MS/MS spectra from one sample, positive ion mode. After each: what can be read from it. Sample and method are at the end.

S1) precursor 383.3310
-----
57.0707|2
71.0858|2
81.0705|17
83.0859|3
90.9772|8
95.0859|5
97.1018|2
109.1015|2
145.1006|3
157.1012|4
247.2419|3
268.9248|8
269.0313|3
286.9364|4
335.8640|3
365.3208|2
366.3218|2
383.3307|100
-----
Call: C27H43O+; most likely C27H42O as [M+H]+. No structure assigned. Estimated probability 0.77. Eluted at 4.8 min.
Peaks: 57.0707 = C4H9+; 71.0858 = C5H11+; 81.0705 = C6H9+; 83.0859 = C6H11+; 95.0859 = C7H11+; 97.1018 = C7H13+; 109.1015 = C8H13+; 145.1006 = C11H13+; 157.1012 = C12H13+; 247.2419 = C18H31+; 365.3208 = C27H41+; 383.3307 = C27H43O+ precursor
Possible structures (probability): CC(C)CCCC(C)C1CCC2C3C(C=O)=C4C=CCCC4(C)C3CCC12C as [M+H]+ (0.14); 3,5-cholestadien-7-one, CC(C)CCCC(C)C1CCC2C3C(=O)C=C4C=CCCC4(C)C3CCC12C as [M+H]+ (0.13); 4beta,7alpha-dihydroxycholesterol, CC(C)CCCC(C)C1CCC2C3C(O)C=C4C(O)C(O)CCC4(C)C3CCC12C as [M+H-2H2O]+ (0.05); other (0.68)

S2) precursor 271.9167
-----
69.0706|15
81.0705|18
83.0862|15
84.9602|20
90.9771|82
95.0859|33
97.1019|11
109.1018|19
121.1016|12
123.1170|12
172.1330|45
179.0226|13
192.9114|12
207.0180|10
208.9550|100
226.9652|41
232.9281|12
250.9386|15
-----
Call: No confident match or formula. Eluted at 4.8 min.

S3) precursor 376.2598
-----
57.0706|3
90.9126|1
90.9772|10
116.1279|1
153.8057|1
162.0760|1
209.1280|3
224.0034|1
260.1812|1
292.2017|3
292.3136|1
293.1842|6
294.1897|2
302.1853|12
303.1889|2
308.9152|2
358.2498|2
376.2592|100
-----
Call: Tentative composition C21H34N3O3+. The call may need more than this one scan. Eluted at 5.0 min.

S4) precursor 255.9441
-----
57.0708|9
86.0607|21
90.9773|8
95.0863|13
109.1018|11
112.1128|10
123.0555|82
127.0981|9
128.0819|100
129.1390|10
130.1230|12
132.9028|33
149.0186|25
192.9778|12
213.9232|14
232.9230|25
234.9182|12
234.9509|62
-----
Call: Not annotated. Eluted at 5.0 min.

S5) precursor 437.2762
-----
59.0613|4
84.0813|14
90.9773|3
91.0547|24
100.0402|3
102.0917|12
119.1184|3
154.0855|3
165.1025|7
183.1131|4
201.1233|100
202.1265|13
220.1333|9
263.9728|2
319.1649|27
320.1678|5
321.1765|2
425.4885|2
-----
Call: Likely legonoxamine D, NCCCCCN(O)C(=O)CCC(=O)NCCCCCN(O)C(=O)Cc1ccccc1 (C22H36N4O5, [M+H]+). Class: Benzene and substituted derivatives. Estimated probability 0.83. Eluted at 5.1 min.
Peaks: 59.0613 = C2H7N2+; 84.0813 = C5H10N+; 91.0547 = C7H7+ benzyl/tropylium; 102.0917 = C5H12NO+; 165.1025 = C9H13N2O+; 201.1233 = C9H17N2O3+ (*C(=O)CCC(=O)N(O)CCCCCN); 220.1333 = C13H18NO2+ (*CCCCCN(O)C(=O)Cc1ccccc1)
Possible structures for C22H36N4O5 [M+H]+ (probability): legonoxamine D, NCCCCCN(O)C(=O)CCC(=O)NCCCCCN(O)C(=O)Cc1ccccc1 (0.83); other (0.17)

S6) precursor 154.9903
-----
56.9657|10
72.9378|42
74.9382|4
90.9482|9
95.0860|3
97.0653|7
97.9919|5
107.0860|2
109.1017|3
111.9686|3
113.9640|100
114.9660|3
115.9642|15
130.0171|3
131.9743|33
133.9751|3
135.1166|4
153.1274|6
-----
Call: Reads as inorganic or metal-containing ion. Estimated probability 0.80. Eluted at 4.8 min.

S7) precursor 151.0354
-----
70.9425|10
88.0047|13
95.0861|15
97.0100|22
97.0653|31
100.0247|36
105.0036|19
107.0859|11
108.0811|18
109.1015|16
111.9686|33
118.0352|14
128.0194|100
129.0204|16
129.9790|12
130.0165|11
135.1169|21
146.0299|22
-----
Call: Unknown. Eluted at 5.1 min.

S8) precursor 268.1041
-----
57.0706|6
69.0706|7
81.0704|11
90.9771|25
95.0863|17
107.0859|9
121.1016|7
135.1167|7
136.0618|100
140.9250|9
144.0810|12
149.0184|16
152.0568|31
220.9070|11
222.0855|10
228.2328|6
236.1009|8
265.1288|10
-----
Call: Tentative composition C10H14N5O4+. Estimated probability 0.58. Eluted at 5.1 min.
Peaks: 57.0706 = C4H9+; 69.0706 = C5H9+; 81.0704 = C6H9+; 95.0863 = C7H11+; 136.0618 = C5H6N5+; 152.0568 = C5H6N5O+

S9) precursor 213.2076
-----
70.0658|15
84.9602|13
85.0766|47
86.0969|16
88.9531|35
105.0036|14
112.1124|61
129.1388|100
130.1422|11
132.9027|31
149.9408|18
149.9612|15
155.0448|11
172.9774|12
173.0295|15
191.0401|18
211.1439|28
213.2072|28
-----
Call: Tentative composition C11H25N4+. The call may need more than this one scan. Estimated probability 0.80. Eluted at 4.8 min.
Peaks: 70.0658 = C4H8N+; 85.0766 = C4H9N2+; 86.0969 = C5H12N+; 112.1124 = C7H14N+; 129.1388 = C7H17N2+; 213.2072 = C11H25N4+ precursor

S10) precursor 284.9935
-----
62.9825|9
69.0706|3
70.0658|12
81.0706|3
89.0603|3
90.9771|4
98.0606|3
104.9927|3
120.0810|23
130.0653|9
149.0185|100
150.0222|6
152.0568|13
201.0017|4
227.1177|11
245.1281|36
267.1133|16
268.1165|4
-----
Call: No confident match or formula. Eluted at 5.0 min.

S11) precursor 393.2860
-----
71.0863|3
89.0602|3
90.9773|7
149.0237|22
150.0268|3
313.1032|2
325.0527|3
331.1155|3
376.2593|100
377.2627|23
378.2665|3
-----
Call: Tentative composition C21H37N4O3+. Estimated probability 0.64. Eluted at 5.0 min.
Peaks: 149.0237 = C8H5O3+; 376.2593 = C21H34N3O3+
Possible structures for C21H33N3O3 [M+NH4]+ (probability): CC(C)(C)C(=O)Nc1cc(NC(=O)C(C)(C)C)cc(NC(=O)C(C)(C)C)c1 (0.25); other (0.75)

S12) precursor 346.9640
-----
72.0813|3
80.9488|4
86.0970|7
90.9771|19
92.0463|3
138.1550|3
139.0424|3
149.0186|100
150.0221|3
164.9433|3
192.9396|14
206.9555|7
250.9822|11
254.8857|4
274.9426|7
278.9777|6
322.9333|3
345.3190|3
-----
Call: Reads as inorganic or metal-containing ion. Estimated probability 0.80. Eluted at 4.9 min.

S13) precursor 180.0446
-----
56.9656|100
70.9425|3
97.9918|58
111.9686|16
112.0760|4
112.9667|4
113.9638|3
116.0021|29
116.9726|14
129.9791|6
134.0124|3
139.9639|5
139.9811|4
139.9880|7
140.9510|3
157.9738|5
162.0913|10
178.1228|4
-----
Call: Likely calcium adduct ion: CaC6H10N3O+. Estimated probability 0.52. Eluted at 4.8 min.

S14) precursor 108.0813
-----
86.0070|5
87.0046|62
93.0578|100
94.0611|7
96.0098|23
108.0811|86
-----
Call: [M+H]+ of C7H9N; probably N-Methylaniline, CNc1ccccc1 or a near isomer. Class: Organonitrogen compounds. Estimated probability 0.83. Eluted at 4.8 min.
Peaks: 93.0578 = C6H7N+•; 108.0811 = C7H10N+ precursor
Possible structures for C7H9N [M+H]+ (probability): N-Methylaniline, CNc1ccccc1 (0.46); other (0.54)

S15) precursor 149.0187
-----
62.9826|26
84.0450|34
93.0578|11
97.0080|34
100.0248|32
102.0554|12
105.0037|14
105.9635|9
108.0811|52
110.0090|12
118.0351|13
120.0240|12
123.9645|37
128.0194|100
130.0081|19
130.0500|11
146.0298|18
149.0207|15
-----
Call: Unknown. Eluted at 4.9 min.

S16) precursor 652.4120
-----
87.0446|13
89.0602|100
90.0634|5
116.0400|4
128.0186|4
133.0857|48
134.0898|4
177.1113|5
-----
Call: Likely HO-PEG14-OH, OCCOCCOCCOCCOCCOCCOCCOCCOCCOCCOCCOCCOCCOCCO (C28H58O15, [M+NH4]+). Class: Organooxygen compounds. Estimated probability 0.85. Eluted at 4.9 min.
Peaks: 87.0446 = C4H7O2+; 89.0602 = C4H9O2+ (*CCOCCO); 133.0857 = C6H13O3+ (*CCOCCOCCO)
Possible structures for C28H58O15 [M+NH4]+ (probability): HO-PEG14-OH, OCCOCCOCCOCCOCCOCCOCCOCCOCCOCCOCCOCCOCCOCCO (0.85); other (0.15)

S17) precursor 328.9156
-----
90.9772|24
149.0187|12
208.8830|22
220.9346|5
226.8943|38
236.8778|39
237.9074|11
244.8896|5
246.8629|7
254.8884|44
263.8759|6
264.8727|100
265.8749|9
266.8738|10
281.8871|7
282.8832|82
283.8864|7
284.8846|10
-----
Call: Reads as inorganic or metal-containing ion. Estimated probability 0.80. Eluted at 4.8 min.

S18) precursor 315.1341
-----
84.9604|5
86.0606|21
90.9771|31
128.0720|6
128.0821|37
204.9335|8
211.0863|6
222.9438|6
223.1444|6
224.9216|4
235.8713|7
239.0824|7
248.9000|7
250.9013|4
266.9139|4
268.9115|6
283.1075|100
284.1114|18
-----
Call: C17H19N2O4+; most likely C17H18N2O4 as [M+H]+. No structure assigned. Estimated probability 0.81. Eluted at 4.8 min.
Peaks: 86.0606 = C4H8NO+; 211.0863 = C13H11N2O+; 239.0824 = C14H11N2O2+; 283.1075 = C16H15N2O3+

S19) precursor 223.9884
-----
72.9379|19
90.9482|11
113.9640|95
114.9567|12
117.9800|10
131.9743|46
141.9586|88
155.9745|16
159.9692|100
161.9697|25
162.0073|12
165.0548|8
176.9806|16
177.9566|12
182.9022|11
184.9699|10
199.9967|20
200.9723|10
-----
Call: Reads as inorganic or metal-containing ion. Estimated probability 0.80. Eluted at 5.0 min.

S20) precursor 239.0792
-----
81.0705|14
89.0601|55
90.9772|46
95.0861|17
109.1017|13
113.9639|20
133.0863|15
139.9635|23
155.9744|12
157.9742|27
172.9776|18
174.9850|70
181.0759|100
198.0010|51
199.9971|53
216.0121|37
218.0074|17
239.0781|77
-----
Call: By mass alone: 133.0863 C6H13O3+, 89.0601 C4H9O2+, 81.0705 C6H9+. Often a marker: 89.0601 (polyethylene glycol unit); isomers are possible. Eluted at 5.0 min.

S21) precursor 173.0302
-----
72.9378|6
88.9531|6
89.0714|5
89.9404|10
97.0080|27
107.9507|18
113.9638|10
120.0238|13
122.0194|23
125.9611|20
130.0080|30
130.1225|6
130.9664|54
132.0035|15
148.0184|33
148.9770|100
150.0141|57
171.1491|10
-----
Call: Not annotated. Eluted at 5.0 min.

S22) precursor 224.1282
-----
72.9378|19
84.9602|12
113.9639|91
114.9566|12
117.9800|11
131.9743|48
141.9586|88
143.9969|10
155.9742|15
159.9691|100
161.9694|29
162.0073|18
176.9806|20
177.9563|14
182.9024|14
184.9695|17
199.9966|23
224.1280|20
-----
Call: Tentative composition C12H18NO3+. The call may need more than this one scan. Much of the strong signal is not assigned to this ion. Eluted at 4.9 min.

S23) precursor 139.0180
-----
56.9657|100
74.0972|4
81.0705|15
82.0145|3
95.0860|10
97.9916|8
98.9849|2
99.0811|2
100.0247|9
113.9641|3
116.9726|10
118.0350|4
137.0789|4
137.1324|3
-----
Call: No annotation. Eluted at 5.0 min.

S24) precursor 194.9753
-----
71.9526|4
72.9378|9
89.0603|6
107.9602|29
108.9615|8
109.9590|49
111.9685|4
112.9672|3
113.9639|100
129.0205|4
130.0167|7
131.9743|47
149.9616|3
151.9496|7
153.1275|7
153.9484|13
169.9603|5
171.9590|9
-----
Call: Reads as inorganic or metal-containing ion. Estimated probability 0.80. Eluted at 4.8 min.

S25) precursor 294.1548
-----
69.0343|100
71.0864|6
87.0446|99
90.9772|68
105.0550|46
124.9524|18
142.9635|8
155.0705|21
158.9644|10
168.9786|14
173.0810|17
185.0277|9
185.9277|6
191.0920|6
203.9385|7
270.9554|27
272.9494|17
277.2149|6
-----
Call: [M+NH4]+ of C12H20O7; a weak lead is 3R-[3R-(3R-Hydroxybutyryloxy)-butyryloxy)buteric acid, CC(O)CC(=O)OC(C)CC(=O)OC(C)CC(=O)O or something close to it. Estimated probability 0.51. Eluted at 5.0 min.
Peaks: 69.0343 = C4H5O+; 71.0864 = C5H11+; 87.0446 = C4H7O2+; 105.0550 = C4H9O3+; 155.0705 = C8H11O3+; 173.0810 = C8H13O4+; 191.0920 = C8H15O5+
Possible structures for C12H20O7 [M+NH4]+ (probability): 3R-[3R-(3R-Hydroxybutyryloxy)-butyryloxy)buteric acid, CC(O)CC(=O)OC(C)CC(=O)OC(C)CC(=O)O (0.29); other (0.71)

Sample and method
Organism: Streptomyces nojiriensis
MS platform: Q Exactive HF
Study design: Test upload of LC-MS data from Streptomyces nojiriensis, strain JCM3382, with three runs that appear to be replicates.
Strain: JCM3382
Study: Test upload 20210730 test Data set
Accession: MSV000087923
